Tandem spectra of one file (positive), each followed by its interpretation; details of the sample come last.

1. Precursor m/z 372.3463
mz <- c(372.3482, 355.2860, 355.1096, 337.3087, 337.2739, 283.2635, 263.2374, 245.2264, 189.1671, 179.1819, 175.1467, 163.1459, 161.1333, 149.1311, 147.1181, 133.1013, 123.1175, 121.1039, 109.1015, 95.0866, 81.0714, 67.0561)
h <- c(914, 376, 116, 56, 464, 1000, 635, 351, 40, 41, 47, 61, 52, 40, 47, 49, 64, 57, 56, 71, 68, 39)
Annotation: Tentative composition C22H46NO3+. tR 2.3 min.

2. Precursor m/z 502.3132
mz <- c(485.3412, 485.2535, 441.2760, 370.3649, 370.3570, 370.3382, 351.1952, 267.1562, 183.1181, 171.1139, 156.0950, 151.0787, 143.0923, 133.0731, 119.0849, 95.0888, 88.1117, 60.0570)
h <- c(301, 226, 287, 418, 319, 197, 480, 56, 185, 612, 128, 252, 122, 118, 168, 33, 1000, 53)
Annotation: Low-mass fragments fit 143.0923 C5H11N4O+, 88.1117 C5H14N+. tR 2.9 min.

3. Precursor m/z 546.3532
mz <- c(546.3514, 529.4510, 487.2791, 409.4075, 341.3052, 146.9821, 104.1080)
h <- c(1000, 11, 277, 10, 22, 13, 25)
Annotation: Likely the lipid LPC 18:0 (C26H54NO7P, [M+Na]+). tR 3.1 min.
Peak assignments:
- 104.1080 C5H14NO+
- 146.9821 C2H5NaO4P+
- 341.3052 C21H41O3+
- 487.2791 C23H45NaO7P+
- 546.3514 precursor

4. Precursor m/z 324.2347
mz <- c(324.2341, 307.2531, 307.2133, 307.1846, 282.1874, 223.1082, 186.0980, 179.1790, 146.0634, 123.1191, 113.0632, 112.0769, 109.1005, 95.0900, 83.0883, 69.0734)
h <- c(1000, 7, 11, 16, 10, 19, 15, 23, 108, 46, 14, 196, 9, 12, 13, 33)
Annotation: Low-mass fragments fit 112.0769 C6H10NO+. Ranked ion formulas (unconfirmed): C19H34NOS+ (44% of fragment height). tR 3.5 min.

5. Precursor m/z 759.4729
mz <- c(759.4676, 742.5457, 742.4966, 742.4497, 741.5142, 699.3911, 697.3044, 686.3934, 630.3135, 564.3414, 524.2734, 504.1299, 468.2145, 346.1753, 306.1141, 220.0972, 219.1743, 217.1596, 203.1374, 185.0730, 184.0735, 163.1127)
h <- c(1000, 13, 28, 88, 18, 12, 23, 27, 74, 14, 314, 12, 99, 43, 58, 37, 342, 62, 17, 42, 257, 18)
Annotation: Precursor loses NH3 to 742.4497. Low-mass fragments fit 163.1127 C11H15O+. tR 3.7 min.

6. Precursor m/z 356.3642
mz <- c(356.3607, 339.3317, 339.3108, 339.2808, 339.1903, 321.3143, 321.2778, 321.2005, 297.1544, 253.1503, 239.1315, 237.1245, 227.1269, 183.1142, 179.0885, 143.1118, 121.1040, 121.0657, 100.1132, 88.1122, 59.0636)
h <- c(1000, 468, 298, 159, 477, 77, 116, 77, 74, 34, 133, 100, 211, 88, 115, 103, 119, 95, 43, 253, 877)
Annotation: Low-mass fragments fit 121.0657 C8H9O+, 88.1122 C5H14N+. tR 3.7 min.

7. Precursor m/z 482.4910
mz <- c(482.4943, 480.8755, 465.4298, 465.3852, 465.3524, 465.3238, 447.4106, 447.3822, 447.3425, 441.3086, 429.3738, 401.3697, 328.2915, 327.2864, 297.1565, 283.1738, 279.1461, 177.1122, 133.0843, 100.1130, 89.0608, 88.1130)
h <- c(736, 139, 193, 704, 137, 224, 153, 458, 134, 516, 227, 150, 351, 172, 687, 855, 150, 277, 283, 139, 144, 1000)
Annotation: Low-mass fragments fit 100.1130 C6H14N+, 89.0608 C4H9O2+, 88.1130 C5H14N+. tR 3.8 min.

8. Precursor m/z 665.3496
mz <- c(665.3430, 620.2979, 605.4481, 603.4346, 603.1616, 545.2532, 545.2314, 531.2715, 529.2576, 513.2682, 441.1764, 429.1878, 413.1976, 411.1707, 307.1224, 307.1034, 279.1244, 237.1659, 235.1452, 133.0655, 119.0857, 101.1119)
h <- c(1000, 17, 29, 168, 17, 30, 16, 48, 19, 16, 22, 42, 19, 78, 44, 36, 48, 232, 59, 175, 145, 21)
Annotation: Low-mass fragments fit 119.0857 C9H11+. tR 4.2 min.

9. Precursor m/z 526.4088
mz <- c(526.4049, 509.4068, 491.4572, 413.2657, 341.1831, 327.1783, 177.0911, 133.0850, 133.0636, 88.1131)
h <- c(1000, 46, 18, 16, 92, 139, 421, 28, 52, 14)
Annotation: Ranked ion formulas (unconfirmed): C30H56NO6+ (67% of fragment height). Under C30H56NO6+: assigned ions: 327.1783 C17H27O6+, 177.0911 C11H13O2+. tR 4.2 min.

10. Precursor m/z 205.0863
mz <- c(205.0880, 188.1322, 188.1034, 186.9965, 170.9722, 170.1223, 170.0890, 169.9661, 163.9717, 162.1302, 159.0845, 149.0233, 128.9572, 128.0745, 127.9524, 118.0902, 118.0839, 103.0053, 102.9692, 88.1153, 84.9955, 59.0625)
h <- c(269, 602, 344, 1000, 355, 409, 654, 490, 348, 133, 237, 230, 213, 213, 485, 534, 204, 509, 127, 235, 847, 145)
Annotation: Tentative composition C12H13O3+. The call may need more than this one scan. Much of the strong signal is not assigned to this ion. tR 4.3 min.

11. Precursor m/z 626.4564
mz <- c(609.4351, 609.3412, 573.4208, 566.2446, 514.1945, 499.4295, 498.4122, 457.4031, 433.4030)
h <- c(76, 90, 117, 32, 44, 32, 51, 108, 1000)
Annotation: Likely formula C35H60O8 ([M+NH4]+, ion C35H64NO8+). tR 4.6 min.
Peak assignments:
- 433.4030 C29H53O2+
- 457.4031 C31H53O2+
- 609.4351 C35H61O8+
Ranked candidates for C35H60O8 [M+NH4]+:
- CCCCCCCCCCCCCCCCCCCCCCCc1cc(O)cc(OC2OC(C(=O)O)C(O)C(O)C2O)c1 (in silico): 14%
- CCCCCCCCCCCCCCCCCCCCCc1cc(OC)c(C)c(OC2OC(C(=O)O)C(O)C(O)C2O)c1 (in silico): 3%
- not listed: 83%

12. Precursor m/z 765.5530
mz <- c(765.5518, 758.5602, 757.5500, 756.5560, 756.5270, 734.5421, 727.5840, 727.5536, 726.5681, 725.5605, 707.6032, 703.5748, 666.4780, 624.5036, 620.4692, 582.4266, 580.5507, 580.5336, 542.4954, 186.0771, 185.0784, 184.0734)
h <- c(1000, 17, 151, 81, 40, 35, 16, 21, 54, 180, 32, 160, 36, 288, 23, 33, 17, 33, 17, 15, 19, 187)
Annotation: Tentatively the lipid SM 38:6;O3 (C43H77N2O7P, [M+H]+). tR 5.9 min.
Peak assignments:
- 184.0734 C5H15NO4P+
- 542.4954 C36H64NO2+
- 582.4266 C33H61NO5P+
- 734.5421 C42H75N2O6P+•
- 765.5518 precursor

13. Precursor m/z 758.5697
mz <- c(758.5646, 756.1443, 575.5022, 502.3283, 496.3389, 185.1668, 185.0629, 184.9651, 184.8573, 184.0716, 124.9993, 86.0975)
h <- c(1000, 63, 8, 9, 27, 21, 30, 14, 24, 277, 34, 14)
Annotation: Tentative composition C42H81NO8P+. The call may need more than this one scan. tR 6.3 min.

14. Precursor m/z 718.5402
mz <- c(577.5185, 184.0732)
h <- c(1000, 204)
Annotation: Tentative composition C39H77NO8P+. Class: Glycerophospholipids. tR 6.9 min.
Peak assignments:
- 184.0732 C5H15NO4P+
- 577.5185 C37H69O4+

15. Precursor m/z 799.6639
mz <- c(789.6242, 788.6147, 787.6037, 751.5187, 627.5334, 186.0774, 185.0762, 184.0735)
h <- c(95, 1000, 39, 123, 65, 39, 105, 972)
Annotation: Composition C46H92N2O6P+; not identified further. tR 7.5 min.

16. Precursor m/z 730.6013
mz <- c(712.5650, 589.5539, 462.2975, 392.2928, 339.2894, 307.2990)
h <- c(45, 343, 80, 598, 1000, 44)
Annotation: Ranked ion formulas (unconfirmed): C45H80NO6+ (96% of fragment height). tR 7.8 min.

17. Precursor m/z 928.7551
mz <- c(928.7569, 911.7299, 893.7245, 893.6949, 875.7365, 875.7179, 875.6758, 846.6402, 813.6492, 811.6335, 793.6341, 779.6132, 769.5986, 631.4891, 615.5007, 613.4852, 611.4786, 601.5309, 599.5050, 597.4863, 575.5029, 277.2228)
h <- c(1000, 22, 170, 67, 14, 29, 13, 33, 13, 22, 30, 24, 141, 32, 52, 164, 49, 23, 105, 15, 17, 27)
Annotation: Tentative composition C57H102NO8+. tR 8.3 min.
Peak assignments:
- 575.5029 C37H67O4+
- 597.4863 C39H65O4+
- 599.5050 C39H67O4+
- 611.4786 C35H65NO7+•
- 613.4852 C39H65O5+
- 615.5007 C39H67O5+
- 769.5986 C48H81O7+
- 811.6335 C50H85NO7+•
- 875.7179 C57H95O6+
- 875.7365 C54H99O8+
- 893.7245 C57H97O7+
- 911.7299 C57H99O8+
- 928.7569 precursor

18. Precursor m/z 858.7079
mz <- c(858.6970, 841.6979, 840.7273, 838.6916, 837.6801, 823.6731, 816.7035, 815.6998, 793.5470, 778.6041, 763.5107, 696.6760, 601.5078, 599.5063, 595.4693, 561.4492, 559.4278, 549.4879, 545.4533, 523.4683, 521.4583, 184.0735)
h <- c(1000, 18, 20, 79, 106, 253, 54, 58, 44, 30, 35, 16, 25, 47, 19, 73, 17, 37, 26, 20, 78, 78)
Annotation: Precursor loses H2O + NH3 to 823.6731, HNCO to 815.6998. tR 8.6 min.

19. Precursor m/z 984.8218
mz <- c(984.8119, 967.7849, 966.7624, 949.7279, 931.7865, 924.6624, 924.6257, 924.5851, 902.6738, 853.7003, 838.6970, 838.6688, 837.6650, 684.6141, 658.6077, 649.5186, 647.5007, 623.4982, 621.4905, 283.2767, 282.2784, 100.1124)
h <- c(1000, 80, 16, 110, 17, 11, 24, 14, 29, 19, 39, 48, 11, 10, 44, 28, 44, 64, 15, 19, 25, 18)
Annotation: Low-mass fragments fit 100.1124 C6H14N+. tR 8.7 min.

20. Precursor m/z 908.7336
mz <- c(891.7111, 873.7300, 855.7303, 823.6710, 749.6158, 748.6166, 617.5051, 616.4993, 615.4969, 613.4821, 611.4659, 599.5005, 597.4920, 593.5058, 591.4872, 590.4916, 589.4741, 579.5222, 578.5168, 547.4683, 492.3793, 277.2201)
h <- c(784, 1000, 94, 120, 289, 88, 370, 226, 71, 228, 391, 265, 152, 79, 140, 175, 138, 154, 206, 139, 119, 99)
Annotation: Tentative composition C57H98NO7+. tR 8.7 min.
Peak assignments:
- 578.5168 C36H68NO4+
- 589.4741 C36H63NO5+•
- 591.4872 C36H65NO5+•
- 597.4920 C39H65O4+
- 599.5005 C39H67O4+
- 611.4659 C39H63O5+
- 613.4821 C39H65O5+
- 615.4969 C39H67O5+
- 616.4993 C38H66NO5+
- 617.5051 C38H67NO5+•
- 749.6158 C45H83NO7+•
- 823.6710 C52H89NO6+•
- 891.7111 C57H95O7+

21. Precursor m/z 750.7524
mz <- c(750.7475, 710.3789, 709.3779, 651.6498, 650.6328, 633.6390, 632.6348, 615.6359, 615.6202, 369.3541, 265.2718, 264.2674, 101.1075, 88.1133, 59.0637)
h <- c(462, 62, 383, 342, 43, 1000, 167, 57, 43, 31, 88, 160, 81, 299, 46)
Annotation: Low-mass fragments fit 101.1075 C5H13N2+, 88.1133 C5H14N+. tR 8.9 min.

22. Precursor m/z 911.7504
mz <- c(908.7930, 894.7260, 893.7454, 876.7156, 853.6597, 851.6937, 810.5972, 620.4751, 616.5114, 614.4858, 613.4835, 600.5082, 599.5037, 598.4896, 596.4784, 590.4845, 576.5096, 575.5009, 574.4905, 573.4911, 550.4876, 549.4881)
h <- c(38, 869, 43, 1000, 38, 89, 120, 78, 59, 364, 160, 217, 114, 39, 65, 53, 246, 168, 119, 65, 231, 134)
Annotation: Tentative composition C57H100NO7+. The selected precursor is its M+1 isotope peak. tR 8.9 min.

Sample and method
Run type: pooled QC
Method: positive mode
Data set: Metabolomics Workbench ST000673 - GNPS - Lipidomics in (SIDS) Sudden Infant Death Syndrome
